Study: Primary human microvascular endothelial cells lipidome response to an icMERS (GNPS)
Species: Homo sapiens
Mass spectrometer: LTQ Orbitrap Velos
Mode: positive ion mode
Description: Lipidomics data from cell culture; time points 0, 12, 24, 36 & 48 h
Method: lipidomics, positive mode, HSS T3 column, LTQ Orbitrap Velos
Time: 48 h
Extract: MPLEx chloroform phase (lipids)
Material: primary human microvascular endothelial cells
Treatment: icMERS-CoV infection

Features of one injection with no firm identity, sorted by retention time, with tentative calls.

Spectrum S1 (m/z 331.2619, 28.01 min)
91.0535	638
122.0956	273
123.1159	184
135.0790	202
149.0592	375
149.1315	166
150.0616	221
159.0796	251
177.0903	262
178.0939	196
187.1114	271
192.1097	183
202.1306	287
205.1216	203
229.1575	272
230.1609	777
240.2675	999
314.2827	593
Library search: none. Formula: undetermined. Low-mass fragments fit 149.1315 C11H17+, 123.1159 C9H15+, 122.0956 C8H12N+, 91.0535 C7H7+.

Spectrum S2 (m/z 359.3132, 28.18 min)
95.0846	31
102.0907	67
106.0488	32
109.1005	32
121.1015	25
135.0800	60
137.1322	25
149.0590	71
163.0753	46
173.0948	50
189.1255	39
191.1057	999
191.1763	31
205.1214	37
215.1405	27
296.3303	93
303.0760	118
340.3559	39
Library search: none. Formula: undetermined.

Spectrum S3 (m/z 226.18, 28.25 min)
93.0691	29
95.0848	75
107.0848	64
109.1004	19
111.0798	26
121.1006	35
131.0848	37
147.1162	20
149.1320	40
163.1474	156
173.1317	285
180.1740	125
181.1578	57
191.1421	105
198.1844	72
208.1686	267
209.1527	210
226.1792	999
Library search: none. Formula: undetermined. Low-mass fragments fit 163.1474 C12H19+, 149.1320 C11H17+, 121.1006 C9H13+, 109.1004 C8H13+, 107.0848 C8H11+, 95.0848 C7H11+, 93.0691 C7H9+.

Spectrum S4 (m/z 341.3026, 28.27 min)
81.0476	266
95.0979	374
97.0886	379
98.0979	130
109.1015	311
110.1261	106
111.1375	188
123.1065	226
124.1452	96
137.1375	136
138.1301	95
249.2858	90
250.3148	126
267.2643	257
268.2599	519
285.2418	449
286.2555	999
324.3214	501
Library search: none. Formula: undetermined. Low-mass fragments fit 109.1015 C8H13+.

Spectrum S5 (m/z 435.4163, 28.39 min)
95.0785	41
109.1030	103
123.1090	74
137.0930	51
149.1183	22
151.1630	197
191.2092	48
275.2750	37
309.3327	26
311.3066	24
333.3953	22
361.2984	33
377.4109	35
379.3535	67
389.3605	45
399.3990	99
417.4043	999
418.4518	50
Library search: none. Formula: undetermined.

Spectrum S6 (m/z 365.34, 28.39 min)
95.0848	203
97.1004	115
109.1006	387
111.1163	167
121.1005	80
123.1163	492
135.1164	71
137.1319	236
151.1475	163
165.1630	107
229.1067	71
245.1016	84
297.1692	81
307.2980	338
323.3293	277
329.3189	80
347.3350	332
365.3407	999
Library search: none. Formula: undetermined. Low-mass fragments fit 165.1630 C12H21+, 151.1475 C11H19+, 137.1319 C10H17+, 135.1164 C10H15+, 123.1163 C9H15+, 121.1005 C9H13+, 111.1163 C8H15+, 109.1006 C8H13+, 97.1004 C7H13+, 95.0848 C7H11+.

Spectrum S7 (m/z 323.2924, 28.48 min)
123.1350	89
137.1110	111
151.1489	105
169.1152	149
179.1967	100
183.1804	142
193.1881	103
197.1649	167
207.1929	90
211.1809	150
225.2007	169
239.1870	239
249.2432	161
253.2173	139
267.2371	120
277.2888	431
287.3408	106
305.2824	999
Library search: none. Formula: undetermined.

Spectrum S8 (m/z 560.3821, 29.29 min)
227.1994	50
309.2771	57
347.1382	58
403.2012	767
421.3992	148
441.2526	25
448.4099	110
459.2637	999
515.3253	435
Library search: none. Formula: undetermined.

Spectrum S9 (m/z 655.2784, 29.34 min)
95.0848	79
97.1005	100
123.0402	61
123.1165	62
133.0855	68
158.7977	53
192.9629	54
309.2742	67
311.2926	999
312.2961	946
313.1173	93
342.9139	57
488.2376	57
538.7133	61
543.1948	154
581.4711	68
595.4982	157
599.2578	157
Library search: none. Formula: undetermined. Low-mass fragments fit 123.1165 C9H15+, 97.1005 C7H13+, 95.0848 C7H11+.

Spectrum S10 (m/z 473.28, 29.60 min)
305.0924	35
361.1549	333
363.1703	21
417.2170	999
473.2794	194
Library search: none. Formula: undetermined.

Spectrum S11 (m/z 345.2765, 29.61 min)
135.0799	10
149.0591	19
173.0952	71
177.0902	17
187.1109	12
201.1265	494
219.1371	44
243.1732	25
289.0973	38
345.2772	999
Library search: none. Formula: undetermined.

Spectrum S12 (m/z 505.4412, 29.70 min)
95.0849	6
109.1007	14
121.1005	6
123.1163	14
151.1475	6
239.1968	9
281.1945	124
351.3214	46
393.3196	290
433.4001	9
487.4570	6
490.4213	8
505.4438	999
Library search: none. Formula: undetermined.

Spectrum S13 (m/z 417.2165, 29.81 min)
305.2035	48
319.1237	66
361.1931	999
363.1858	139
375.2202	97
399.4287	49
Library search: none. Formula: undetermined.

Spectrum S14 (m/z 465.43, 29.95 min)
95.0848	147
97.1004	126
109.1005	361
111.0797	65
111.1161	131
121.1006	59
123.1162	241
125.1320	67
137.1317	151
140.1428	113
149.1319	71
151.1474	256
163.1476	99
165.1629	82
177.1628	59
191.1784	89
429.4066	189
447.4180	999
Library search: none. Formula: undetermined. Low-mass fragments fit 165.1629 C12H21+, 163.1476 C12H19+, 151.1474 C11H19+, 149.1319 C11H17+, 140.1428 C9H18N+, 137.1317 C10H17+, 125.1320 C9H17+, 123.1162 C9H15+, 121.1006 C9H13+, 111.1161 C8H15+, 109.1005 C8H13+, 97.1004 C7H13+, 95.0848 C7H11+.

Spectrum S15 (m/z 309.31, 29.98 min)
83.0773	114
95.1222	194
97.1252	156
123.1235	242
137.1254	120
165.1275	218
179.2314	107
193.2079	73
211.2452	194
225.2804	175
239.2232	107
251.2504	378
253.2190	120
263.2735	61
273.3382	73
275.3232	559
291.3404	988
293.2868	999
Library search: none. Formula: undetermined.

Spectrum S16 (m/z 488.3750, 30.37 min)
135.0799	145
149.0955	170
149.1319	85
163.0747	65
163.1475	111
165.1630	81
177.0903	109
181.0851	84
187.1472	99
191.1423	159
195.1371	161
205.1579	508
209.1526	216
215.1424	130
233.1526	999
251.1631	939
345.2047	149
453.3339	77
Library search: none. Formula: undetermined. Low-mass fragments fit 165.1630 C12H21+, 163.1475 C12H19+, 149.1319 C11H17+.

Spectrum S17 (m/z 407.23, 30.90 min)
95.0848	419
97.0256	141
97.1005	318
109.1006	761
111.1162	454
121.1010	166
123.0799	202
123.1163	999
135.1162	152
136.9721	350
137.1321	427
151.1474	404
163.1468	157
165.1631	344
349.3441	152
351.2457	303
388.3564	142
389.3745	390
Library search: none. Formula: undetermined. Low-mass fragments fit 165.1631 C12H21+, 163.1468 C12H19+, 151.1474 C11H19+, 137.1321 C10H17+, 135.1162 C10H15+, 123.1163 C9H15+, 121.1010 C9H13+, 111.1162 C8H15+, 109.1006 C8H13+, 97.1005 C7H13+, 95.0848 C7H11+.

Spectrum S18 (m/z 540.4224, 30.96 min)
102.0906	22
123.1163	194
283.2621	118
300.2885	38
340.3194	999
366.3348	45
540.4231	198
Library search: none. Formula: undetermined. Low-mass fragments fit 123.1163 C9H15+.

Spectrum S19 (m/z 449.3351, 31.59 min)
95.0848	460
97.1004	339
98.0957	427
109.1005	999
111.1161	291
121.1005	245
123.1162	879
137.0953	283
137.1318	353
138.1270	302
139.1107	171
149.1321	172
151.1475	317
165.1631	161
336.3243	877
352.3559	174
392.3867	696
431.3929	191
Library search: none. Formula: undetermined. Low-mass fragments fit 165.1631 C12H21+, 151.1475 C11H19+, 149.1321 C11H17+, 138.1270 C9H16N+, 137.1318 C10H17+, 123.1162 C9H15+, 121.1005 C9H13+, 111.1161 C8H15+, 109.1005 C8H13+, 98.0957 C6H12N+, 97.1004 C7H13+, 95.0848 C7H11+.

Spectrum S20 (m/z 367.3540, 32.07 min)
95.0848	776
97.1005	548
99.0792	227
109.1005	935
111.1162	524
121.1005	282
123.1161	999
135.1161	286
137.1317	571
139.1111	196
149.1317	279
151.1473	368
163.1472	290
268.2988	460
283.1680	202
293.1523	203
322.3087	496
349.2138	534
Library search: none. Formula: undetermined. Low-mass fragments fit 163.1472 C12H19+, 151.1473 C11H19+, 149.1317 C11H17+, 137.1317 C10H17+, 135.1161 C10H15+, 123.1161 C9H15+, 121.1005 C9H13+, 111.1162 C8H15+, 109.1005 C8H13+, 97.1005 C7H13+, 95.0848 C7H11+.

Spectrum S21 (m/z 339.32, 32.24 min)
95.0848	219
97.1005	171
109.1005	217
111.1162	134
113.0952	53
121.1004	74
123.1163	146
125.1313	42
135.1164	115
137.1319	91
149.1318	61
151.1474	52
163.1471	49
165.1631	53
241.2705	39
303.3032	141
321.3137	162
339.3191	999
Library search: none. Formula: undetermined. Low-mass fragments fit 137.1319 C10H17+, 135.1164 C10H15+, 125.1313 C9H17+, 123.1163 C9H15+, 121.1004 C9H13+, 111.1162 C8H15+, 109.1005 C8H13+, 97.1005 C7H13+, 95.0848 C7H11+.

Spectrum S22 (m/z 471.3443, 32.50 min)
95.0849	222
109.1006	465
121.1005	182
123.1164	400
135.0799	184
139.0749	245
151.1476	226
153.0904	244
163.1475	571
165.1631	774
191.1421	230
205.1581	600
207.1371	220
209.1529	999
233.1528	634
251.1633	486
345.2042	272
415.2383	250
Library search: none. Formula: undetermined. Low-mass fragments fit 165.1631 C12H21+, 163.1475 C12H19+, 151.1476 C11H19+, 123.1164 C9H15+, 121.1005 C9H13+, 109.1006 C8H13+, 95.0849 C7H11+.

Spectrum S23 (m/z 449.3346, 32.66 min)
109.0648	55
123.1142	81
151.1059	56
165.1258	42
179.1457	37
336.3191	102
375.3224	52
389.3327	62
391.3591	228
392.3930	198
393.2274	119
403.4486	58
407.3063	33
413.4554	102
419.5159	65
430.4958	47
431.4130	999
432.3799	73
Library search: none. Formula: undetermined. Low-mass fragments fit 151.1059 C5H15N2O3+, 109.0648 C7H9O+.

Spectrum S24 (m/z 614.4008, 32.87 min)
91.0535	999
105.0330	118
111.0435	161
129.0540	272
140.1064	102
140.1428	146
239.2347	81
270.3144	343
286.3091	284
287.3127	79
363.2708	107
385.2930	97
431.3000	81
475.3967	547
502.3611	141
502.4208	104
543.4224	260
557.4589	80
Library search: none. Formula: undetermined. Low-mass fragments fit 140.1428 C9H18N+, 91.0535 C7H7+.

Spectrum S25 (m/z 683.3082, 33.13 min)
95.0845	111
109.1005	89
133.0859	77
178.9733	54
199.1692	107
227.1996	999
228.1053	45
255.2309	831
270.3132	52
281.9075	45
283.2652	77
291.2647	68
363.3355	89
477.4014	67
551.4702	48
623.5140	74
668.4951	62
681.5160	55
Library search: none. Formula: undetermined. Low-mass fragments fit 133.0859 C6H13O3+, 109.1005 C8H13+, 95.0845 C7H11+.
